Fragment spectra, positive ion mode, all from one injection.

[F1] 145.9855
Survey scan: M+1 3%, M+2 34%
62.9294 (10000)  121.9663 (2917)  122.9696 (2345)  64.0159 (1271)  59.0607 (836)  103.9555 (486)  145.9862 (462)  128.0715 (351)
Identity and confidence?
Likely inorganic or metal-containing ion. (p = 0.80). RT 8.8 min. Energy setting: 53.

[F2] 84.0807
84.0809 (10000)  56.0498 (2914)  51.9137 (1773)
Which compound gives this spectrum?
Precursor loses C2H4 to 56.0498. Ion formula C5H10N+; adduct and structure open. This scan alone may not settle the call. (p = 0.98) The spectrum may be mixed. RT 8.7 min. Energy setting: 53.
Ranked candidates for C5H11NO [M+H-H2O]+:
N-Butylformamide, CCCCNC=O (25%)
Isovaleramide, CC(C)CC(N)=O (9%)
N-Isobutylformamide, CC(C)CNC=O (6%)
N-propylacetamide, CCCNC(C)=O (4%)
Pentanamide, CCCCC(N)=O (4%)
something else (52%)

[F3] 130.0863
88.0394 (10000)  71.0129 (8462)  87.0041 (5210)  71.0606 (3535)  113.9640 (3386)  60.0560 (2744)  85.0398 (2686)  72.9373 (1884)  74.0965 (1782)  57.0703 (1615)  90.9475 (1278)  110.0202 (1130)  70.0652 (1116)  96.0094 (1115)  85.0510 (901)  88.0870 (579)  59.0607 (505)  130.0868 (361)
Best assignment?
Precursor loses C3H6 to 88.0394, C3H9N to 71.0129. Ion C6H12NO2+, likely [M+H]+ of C6H11NO2; structure open. This scan alone may not settle the call. (p = 0.80) The spectrum may be mixed. RT 8.7 min. Energy setting: 53.
Ranked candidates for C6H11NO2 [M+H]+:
2-imino-4-methylpentanoic acid, CC(C)CC(=N)C(=O)O (6%)
3-oxo-N-propan-2-ylpropanamide, CC(C)NC(=O)CC=O (5%)
3-(propylamino)prop-2-enoic acid, CCCNC=CC(=O)O (4%)
something else (85%)

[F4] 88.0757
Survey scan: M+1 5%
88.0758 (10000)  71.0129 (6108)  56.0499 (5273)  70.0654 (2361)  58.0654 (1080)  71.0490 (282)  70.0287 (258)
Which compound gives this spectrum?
Precursor loses H2O to 70.0654, CH2O to 58.0654, CH4O to 56.0499. Ion C4H10NO+, likely [M+H]+ of C4H9NO; structure open. This scan alone may not settle the call. (p = 0.89). RT 8.8 min. Energy setting: 53.
Ranked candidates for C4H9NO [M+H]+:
2-(1-Aziridinyl)ethanol, OCCN1CC1 (27%)
Morpholine, C1COCCN1 (8%)
N-butan-2-ylidenehydroxylamine, CCC(C)=NO (8%)
butanal oxime, CCCC=NO (7%)
something else (50%)

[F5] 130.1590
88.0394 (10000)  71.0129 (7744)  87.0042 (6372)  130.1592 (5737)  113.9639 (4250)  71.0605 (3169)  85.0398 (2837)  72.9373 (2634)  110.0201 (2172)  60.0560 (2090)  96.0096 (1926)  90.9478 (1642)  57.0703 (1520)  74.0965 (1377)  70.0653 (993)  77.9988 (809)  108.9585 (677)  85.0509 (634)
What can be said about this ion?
Main product ions: 74.0965 C4H12N+, 57.0703 C4H9+. Ion formula C8H20N+; adduct and structure open. Much of the strong signal is not assigned to this ion. The spectrum may be mixed. RT 8.7 min. Energy setting: 53.

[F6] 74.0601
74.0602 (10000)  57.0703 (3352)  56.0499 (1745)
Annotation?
Precursor loses H2O to 56.0499. Ion formula C3H8NO+; adduct and structure open. This scan alone may not settle the call. The spectrum may be mixed. RT 8.7 min. Energy setting: 53.

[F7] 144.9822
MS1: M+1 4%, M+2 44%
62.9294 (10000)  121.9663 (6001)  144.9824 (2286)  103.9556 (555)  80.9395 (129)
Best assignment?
Likely inorganic or metal-containing ion. (p = 0.80). RT 8.7 min. Energy setting: 53.

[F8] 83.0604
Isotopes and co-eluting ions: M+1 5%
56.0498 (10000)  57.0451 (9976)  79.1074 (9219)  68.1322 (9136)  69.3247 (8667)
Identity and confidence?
Precursor loses HCN to 56.0498. Fragments: 57.0451 C2H5N2+, 56.0498 C3H6N+. Ion C4H7N2+, likely [M+H]+ of C4H6N2; structure open. Much of the strong signal is not assigned to this ion. RT 8.7 min. Energy setting: 53.

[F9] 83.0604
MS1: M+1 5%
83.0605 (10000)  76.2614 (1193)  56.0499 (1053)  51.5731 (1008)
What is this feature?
Precursor loses HCN to 56.0499. Ion formula C4H7N2+; adduct and structure open. This scan alone may not settle the call. RT 8.7 min. Energy setting: 53.

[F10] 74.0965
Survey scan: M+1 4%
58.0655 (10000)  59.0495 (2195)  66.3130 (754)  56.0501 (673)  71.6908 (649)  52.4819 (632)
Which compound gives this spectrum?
Ion C4H12N+, likely [M+H]+ of C4H11N; structure open. Likely class: Organonitrogen compounds. (p = 0.73). RT 8.8 min. Energy setting: 53.
Ranked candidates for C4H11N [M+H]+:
N-Butylamine, CCCCN (25%)
Isobutylamine, CC(C)CN (15%)
Sec-Butylamine, CCC(C)N (14%)
N-methylpropylamine, CCCNC (13%)
something else (33%)

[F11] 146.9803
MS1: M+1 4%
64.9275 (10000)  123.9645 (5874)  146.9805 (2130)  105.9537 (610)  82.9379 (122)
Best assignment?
Likely inorganic or metal-containing ion. (p = 0.80). RT 8.7 min. Energy setting: 53.

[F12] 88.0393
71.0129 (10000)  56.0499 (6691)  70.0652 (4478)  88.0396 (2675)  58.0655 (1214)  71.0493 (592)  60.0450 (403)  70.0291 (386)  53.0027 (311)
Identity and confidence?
Precursor loses NH3 to 71.0129. Main product ions: 71.0129 C3H3O2+, 60.0450 C2H6NO+. Ion formula C3H6NO2+; adduct and structure open. The spectrum may be mixed. RT 8.8 min. Energy setting: 53.

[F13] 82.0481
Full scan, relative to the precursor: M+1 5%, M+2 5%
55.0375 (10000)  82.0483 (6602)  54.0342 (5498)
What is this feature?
Precursor loses HCN to 55.0375. Ion formula C4H5N2+; adduct and structure open. What was isolated is the M+1 isotope of that ion. RT 8.8 min. Energy setting: 53.

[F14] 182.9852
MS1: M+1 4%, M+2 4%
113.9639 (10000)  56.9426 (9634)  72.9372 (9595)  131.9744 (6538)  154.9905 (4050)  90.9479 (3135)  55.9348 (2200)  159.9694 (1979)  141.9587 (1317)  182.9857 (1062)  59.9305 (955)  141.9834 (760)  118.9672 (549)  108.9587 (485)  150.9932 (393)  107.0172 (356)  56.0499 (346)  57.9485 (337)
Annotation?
Likely inorganic or metal-containing ion. (p = 0.80). RT 8.7 min. Energy setting: 53.

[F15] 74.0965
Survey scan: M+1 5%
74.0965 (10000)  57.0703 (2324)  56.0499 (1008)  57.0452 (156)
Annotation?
Precursor loses NH3 to 57.0703. Ion formula C4H12N+; adduct and structure open. Likely class: Organonitrogen compounds. (p = 1.00). RT 8.7 min. Energy setting: 53.

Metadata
MS platform: Thermo Q Exactive Orbitrap
Run type: blank
Study: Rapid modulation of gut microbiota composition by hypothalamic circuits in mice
